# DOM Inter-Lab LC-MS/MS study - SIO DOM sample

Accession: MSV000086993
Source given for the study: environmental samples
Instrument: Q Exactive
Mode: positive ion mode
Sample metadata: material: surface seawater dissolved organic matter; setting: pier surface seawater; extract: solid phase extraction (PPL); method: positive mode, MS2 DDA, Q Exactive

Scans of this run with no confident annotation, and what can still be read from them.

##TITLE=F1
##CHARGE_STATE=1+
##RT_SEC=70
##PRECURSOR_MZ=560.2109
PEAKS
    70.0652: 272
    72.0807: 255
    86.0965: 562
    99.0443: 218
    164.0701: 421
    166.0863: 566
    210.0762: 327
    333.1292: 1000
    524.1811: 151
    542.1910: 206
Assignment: Small ions: 99.0443 C5H7O2+, 86.0965 C5H12N+, 72.0807 C4H10N+, 70.0652 C4H8N+. Possible markers: 86.0965 (leucine or isoleucine immonium), 70.0652 (proline immonium). No confident formula. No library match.

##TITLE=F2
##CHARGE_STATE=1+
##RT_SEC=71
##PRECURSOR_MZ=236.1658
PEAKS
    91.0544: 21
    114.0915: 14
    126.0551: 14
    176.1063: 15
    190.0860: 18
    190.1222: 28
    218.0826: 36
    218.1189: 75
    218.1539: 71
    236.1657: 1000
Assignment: The ion is C14H22NO2+. (p = 0.99).
Assigned peaks: 236.1657 = precursor | 218.1539 = C14H20NO+ loss of H2O | 190.1222 = C12H16NO+ loss of C2H6O | 176.1063 = C11H14NO+ loss of C3H8O | 126.0551 = C6H8NO2+ | 114.0915 = C6H12NO+ | 91.0544 = C7H7+

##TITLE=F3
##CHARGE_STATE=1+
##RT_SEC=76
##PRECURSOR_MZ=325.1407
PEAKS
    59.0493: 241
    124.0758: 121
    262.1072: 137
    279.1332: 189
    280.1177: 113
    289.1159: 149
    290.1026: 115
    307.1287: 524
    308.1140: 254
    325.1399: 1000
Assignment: The ion is C15H21N2O6+. A better scan would help confirm this. (p = 0.92).
Assigned peaks: 325.1399 = precursor | 308.1140 = C15H18NO6+ loss of NH3 | 307.1287 = C15H19N2O5+ loss of H2O | 290.1026 = C15H16NO5+ loss of H2O + NH3 | 280.1177 = C14H18NO5+ loss of CH3NO | 279.1332 = C14H19N2O4+ loss of CH2O2 | 262.1072 = C14H16NO4+ loss of CH5NO2 | 124.0758 = C7H10NO+ | 59.0493 = C3H7O+

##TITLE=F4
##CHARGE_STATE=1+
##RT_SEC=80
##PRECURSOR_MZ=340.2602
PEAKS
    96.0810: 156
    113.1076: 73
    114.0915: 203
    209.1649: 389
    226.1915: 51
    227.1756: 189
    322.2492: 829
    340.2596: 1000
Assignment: Likely O=C1CCCCCNC(=O)CCCCCNC(=O)CCCCCN1 (C18H33N3O3, [M+H]+). (p = 0.75).
Assigned peaks: 340.2596 = precursor | 322.2492 = C18H32N3O2+ loss of H2O | 227.1756 = C12H23N2O2+ | 226.1915 = C12H24N3O+ | 209.1649 = C12H21N2O+ | 114.0915 = C6H12NO+ | 113.1076 = C6H13N2+ | 96.0810 = C6H10N+
Chance of each structure for C18H33N3O3 [M+H]+: O=C1CCCCCNC(=O)CCCCCNC(=O)CCCCCN1: 0.75 | not listed: 0.25

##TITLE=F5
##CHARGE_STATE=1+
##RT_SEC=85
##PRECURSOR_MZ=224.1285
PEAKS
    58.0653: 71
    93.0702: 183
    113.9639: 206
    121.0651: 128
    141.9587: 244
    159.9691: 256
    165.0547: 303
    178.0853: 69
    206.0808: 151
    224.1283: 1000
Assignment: The ion is C12H18NO3+.

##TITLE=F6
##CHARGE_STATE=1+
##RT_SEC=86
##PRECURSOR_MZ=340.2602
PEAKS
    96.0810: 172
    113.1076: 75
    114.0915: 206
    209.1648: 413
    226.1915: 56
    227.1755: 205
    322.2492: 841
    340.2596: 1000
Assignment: Likely O=C1CCCCCNC(=O)CCCCCNC(=O)CCCCCN1 (C18H33N3O3, [M+H]+). (p = 0.75).
Assigned peaks: 340.2596 = precursor | 322.2492 = C18H32N3O2+ loss of H2O | 227.1755 = C12H23N2O2+ | 226.1915 = C12H24N3O+ | 209.1648 = C12H21N2O+ | 114.0915 = C6H12NO+ | 113.1076 = C6H13N2+ | 96.0810 = C6H10N+
Chance of each structure for C18H33N3O3 [M+H]+: O=C1CCCCCNC(=O)CCCCCNC(=O)CCCCCN1: 0.75 | not listed: 0.25

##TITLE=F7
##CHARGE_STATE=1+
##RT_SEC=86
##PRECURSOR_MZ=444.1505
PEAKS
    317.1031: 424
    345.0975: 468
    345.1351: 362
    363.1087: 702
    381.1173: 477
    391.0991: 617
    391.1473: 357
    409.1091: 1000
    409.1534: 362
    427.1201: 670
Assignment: The ion is C19H26NO11+. A better scan would help confirm this. (p = 0.96).
Assigned peaks: 391.1473 = C16H25NO10+• | 381.1173 = C18H21O9+ loss of CH5NO2 | 363.1087 = C18H19O8+ loss of CH7NO3 | 345.0975 = C18H17O7+ loss of CH9NO4 | 317.1031 = C17H17O6+

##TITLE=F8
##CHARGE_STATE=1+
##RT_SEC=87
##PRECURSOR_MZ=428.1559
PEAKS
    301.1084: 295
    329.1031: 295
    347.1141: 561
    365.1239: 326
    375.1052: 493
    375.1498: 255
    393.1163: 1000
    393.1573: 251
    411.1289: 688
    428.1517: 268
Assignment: C19H26NO10+; most likely C19H22O10 as [M+NH4]+. No structure assigned. (p = 0.89).
Assigned peaks: 428.1517 = precursor | 411.1289 = C19H23O10+ loss of NH3 | 365.1239 = C18H21O8+ loss of CH5NO2 | 347.1141 = C18H19O7+ loss of CH7NO3 | 329.1031 = C18H17O6+ loss of CH9NO4 | 301.1084 = C17H17O5+

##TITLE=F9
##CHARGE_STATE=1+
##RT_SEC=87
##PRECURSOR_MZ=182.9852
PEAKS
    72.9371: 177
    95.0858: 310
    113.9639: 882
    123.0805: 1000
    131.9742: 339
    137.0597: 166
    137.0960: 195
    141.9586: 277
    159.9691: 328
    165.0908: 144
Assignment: Likely inorganic or metal-containing ion. (p = 0.80)

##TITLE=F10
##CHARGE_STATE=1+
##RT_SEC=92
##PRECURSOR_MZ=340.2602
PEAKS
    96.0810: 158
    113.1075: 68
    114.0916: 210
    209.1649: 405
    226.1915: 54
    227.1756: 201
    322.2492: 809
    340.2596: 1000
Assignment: Likely O=C1CCCCCNC(=O)CCCCCNC(=O)CCCCCN1 (C18H33N3O3, [M+H]+). Likely class: Lactams. (p = 0.75).
Assigned peaks: 340.2596 = precursor | 322.2492 = C18H32N3O2+ loss of H2O | 227.1756 = C12H23N2O2+ | 226.1915 = C12H24N3O+ | 209.1649 = C12H21N2O+ | 114.0916 = C6H12NO+ | 113.1075 = C6H13N2+ | 96.0810 = C6H10N+
Chance of each structure for C18H33N3O3 [M+H]+: O=C1CCCCCNC(=O)CCCCCNC(=O)CCCCCN1: 0.75 | not listed: 0.25

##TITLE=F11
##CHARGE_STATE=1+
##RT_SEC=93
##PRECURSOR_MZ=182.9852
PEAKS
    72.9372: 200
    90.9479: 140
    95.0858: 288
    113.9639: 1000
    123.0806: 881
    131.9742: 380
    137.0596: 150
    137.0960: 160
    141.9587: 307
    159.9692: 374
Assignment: Likely inorganic or metal-containing ion. (p = 0.80)

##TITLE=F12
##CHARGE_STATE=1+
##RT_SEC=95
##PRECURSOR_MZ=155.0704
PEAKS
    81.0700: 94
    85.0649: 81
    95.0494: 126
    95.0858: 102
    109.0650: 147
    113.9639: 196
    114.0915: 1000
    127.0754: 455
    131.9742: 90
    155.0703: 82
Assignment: The ion is C8H11O3+. Much of the strong signal is not assigned to this ion.

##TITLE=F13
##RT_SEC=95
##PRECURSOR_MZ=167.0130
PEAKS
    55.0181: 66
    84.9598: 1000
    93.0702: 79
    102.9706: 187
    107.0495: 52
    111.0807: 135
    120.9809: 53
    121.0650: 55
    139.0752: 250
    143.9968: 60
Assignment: Likely calcium adduct ion: CaC5H7N2O2+. A better scan would help confirm this. (p = 0.74)

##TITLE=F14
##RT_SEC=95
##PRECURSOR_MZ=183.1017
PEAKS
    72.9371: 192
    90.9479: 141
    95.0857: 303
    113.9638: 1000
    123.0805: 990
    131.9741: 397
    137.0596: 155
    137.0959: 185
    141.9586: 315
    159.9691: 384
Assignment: C10H15O3+; most likely C10H14O3 as [M+H]+. No structure assigned. Much of the strong signal is not assigned to this ion.

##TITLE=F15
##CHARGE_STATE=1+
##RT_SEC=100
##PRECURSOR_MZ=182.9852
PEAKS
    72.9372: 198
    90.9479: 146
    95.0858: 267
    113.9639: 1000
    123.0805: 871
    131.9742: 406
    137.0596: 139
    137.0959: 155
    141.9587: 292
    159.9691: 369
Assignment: Likely inorganic or metal-containing ion. A better scan would help confirm this. (p = 0.78)

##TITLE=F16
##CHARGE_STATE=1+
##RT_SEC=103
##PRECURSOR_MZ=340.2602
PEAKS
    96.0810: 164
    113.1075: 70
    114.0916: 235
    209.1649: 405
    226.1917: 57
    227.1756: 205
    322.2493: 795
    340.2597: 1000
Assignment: Likely O=C1CCCCCNC(=O)CCCCCNC(=O)CCCCCN1 (C18H33N3O3, [M+H]+). (p = 0.75).
Assigned peaks: 340.2597 = precursor | 322.2493 = C18H32N3O2+ loss of H2O | 227.1756 = C12H23N2O2+ | 226.1917 = C12H24N3O+ | 209.1649 = C12H21N2O+ | 114.0916 = C6H12NO+ | 113.1075 = C6H13N2+ | 96.0810 = C6H10N+
Chance of each structure for C18H33N3O3 [M+H]+: O=C1CCCCCNC(=O)CCCCCNC(=O)CCCCCN1: 0.75 | not listed: 0.25

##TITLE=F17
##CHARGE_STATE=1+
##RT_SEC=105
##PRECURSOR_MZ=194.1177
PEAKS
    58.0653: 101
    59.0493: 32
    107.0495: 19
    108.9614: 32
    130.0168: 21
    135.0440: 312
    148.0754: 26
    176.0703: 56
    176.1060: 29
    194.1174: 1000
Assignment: C11H16NO2+; most likely C11H15NO2 as [M+H]+. No structure assigned. A better scan would help confirm this. (p = 0.76).
Assigned peaks: 194.1174 = precursor | 148.0754 = C9H10NO+ loss of C2H6O | 135.0440 = C8H7O2+ loss of C3H9N | 107.0495 = C7H7O+ loss of C4H9NO | 59.0493 = C3H7O+ | 58.0653 = C3H8N+

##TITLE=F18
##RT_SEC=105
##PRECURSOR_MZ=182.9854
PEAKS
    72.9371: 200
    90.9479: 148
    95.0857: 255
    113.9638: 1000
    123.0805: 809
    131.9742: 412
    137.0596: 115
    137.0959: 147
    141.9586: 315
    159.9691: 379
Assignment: Likely inorganic or metal-containing ion. (p = 0.80)

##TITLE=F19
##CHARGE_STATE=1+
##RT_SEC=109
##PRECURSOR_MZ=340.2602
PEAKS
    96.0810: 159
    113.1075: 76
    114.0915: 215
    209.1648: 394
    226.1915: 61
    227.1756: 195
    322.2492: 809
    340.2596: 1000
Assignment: Likely O=C1CCCCCNC(=O)CCCCCNC(=O)CCCCCN1 (C18H33N3O3, [M+H]+). (p = 0.75).
Assigned peaks: 340.2596 = precursor | 322.2492 = C18H32N3O2+ loss of H2O | 227.1756 = C12H23N2O2+ | 226.1915 = C12H24N3O+ | 209.1648 = C12H21N2O+ | 114.0915 = C6H12NO+ | 113.1075 = C6H13N2+ | 96.0810 = C6H10N+
Chance of each structure for C18H33N3O3 [M+H]+: O=C1CCCCCNC(=O)CCCCCNC(=O)CCCCCN1: 0.75 | not listed: 0.25

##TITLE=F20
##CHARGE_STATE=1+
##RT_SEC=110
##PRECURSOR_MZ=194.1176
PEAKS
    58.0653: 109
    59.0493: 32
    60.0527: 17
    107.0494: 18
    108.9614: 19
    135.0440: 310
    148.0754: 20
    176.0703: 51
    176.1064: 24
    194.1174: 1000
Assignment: [M]+ of C11H16NO2; a weak lead is (4-carboxyphenyl)methyl-trimethylazanium, C[N+](C)(C)Cc1ccc(C(=O)O)cc1 or something close to it. (p = 0.51).
Assigned peaks: 194.1174 = precursor | 176.1064 = C11H14NO+ loss of H2O | 148.0754 = C9H10NO+ loss of C2H6O | 135.0440 = C8H7O2+ loss of C3H9N | 107.0494 = C7H7O+ loss of C4H9NO | 59.0493 = C3H7O+ | 58.0653 = C3H8N+
Chance of each structure for C11H16NO2 [M]+: (4-carboxyphenyl)methyl-trimethylazanium, C[N+](C)(C)Cc1ccc(C(=O)O)cc1: 0.33 | (3-carboxyphenyl)methyl-trimethylazanium, C[N+](C)(C)Cc1cccc(C(=O)O)c1: 0.06 | not listed: 0.61

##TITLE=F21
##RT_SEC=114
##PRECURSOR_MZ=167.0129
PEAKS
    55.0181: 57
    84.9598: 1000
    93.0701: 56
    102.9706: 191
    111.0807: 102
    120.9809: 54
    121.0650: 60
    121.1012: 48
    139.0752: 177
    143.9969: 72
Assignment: Likely calcium adduct ion: CaC5H7N2O2+. A better scan would help confirm this. (p = 0.74)

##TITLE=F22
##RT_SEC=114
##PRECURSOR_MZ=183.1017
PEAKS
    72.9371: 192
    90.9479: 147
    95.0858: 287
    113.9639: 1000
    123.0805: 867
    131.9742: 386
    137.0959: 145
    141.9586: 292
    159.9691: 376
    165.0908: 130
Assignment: C10H15O3+; most likely C10H14O3 as [M+H]+. No structure assigned. Much of the strong signal is not assigned to this ion.

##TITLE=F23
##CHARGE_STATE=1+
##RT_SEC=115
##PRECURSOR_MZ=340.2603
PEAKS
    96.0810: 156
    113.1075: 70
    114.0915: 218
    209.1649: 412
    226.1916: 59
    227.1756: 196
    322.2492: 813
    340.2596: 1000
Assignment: Likely O=C1CCCCCNC(=O)CCCCCNC(=O)CCCCCN1 (C18H33N3O3, [M+H]+). Likely class: Lactams. (p = 0.75).
Assigned peaks: 340.2596 = precursor | 322.2492 = C18H32N3O2+ loss of H2O | 227.1756 = C12H23N2O2+ | 226.1916 = C12H24N3O+ | 209.1649 = C12H21N2O+ | 114.0915 = C6H12NO+ | 113.1075 = C6H13N2+ | 96.0810 = C6H10N+
Chance of each structure for C18H33N3O3 [M+H]+: O=C1CCCCCNC(=O)CCCCCNC(=O)CCCCCN1: 0.75 | not listed: 0.25

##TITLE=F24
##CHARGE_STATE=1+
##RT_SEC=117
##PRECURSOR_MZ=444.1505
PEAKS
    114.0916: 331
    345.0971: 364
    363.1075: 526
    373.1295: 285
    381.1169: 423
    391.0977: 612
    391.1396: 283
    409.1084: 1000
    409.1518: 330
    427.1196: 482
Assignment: The ion is C19H26NO11+. (p = 1.00).
Assigned peaks: 381.1169 = C18H21O9+ loss of CH5NO2 | 363.1075 = C18H19O8+ loss of CH7NO3 | 345.0971 = C18H17O7+ loss of CH9NO4

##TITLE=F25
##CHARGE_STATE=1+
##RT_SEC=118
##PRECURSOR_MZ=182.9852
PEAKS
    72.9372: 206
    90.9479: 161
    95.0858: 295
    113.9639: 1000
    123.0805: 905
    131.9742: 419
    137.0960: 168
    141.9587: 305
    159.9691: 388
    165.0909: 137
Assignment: Likely inorganic or metal-containing ion. (p = 0.80)

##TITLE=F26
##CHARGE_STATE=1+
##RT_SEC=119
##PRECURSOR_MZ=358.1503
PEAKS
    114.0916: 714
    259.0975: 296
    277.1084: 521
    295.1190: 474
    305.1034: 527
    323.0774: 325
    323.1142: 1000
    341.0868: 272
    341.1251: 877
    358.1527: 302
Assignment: The ion is C16H24NO8+. (p = 1.00).
Assigned peaks: 358.1527 = precursor | 305.1034 = C16H17O6+ loss of 2 H2O + NH3 | 295.1190 = C15H19O6+ loss of CH5NO2 | 277.1084 = C15H17O5+ loss of CH7NO3 | 259.0975 = C15H15O4+ loss of CH9NO4

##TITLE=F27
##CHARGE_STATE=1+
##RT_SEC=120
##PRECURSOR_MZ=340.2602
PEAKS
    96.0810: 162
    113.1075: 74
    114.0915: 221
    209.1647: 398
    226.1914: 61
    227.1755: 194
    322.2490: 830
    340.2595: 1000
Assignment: Likely O=C1CCCCCNC(=O)CCCCCNC(=O)CCCCCN1 (C18H33N3O3, [M+H]+). (p = 0.75).
Assigned peaks: 340.2595 = precursor | 322.2490 = C18H32N3O2+ loss of H2O | 227.1755 = C12H23N2O2+ | 226.1914 = C12H24N3O+ | 209.1647 = C12H21N2O+ | 114.0915 = C6H12NO+ | 113.1075 = C6H13N2+ | 96.0810 = C6H10N+
Chance of each structure for C18H33N3O3 [M+H]+: O=C1CCCCCNC(=O)CCCCCNC(=O)CCCCCN1: 0.75 | not listed: 0.25

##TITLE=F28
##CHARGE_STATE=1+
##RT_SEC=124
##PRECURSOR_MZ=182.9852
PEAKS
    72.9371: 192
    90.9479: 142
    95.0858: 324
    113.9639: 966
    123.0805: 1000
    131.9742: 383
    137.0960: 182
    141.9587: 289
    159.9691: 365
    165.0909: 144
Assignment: Likely inorganic or metal-containing ion. (p = 0.80)

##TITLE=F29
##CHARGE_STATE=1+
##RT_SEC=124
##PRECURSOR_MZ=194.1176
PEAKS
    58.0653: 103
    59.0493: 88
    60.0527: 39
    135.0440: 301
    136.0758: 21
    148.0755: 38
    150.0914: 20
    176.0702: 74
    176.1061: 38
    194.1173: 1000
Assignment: C11H16NO2+; most likely C11H15NO2 as [M+H]+. No structure assigned. A better scan would help confirm this. (p = 0.76).
Assigned peaks: 194.1173 = precursor | 150.0914 = C9H12NO+ loss of C2H4O | 148.0755 = C9H10NO+ loss of C2H6O | 136.0758 = C8H10NO+ loss of C3H6O | 135.0440 = C8H7O2+ loss of C3H9N | 59.0493 = C3H7O+ | 58.0653 = C3H8N+

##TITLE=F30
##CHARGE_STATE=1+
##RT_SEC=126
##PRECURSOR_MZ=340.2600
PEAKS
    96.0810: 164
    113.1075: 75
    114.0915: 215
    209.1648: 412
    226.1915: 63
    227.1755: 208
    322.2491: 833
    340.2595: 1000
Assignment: Likely O=C1CCCCCNC(=O)CCCCCNC(=O)CCCCCN1 (C18H33N3O3, [M+H]+). Likely class: Lactams. (p = 0.75).
Assigned peaks: 340.2595 = precursor | 322.2491 = C18H32N3O2+ loss of H2O | 227.1755 = C12H23N2O2+ | 226.1915 = C12H24N3O+ | 209.1648 = C12H21N2O+ | 114.0915 = C6H12NO+ | 113.1075 = C6H13N2+ | 96.0810 = C6H10N+
Chance of each structure for C18H33N3O3 [M+H]+: O=C1CCCCCNC(=O)CCCCCNC(=O)CCCCCN1: 0.75 | not listed: 0.25
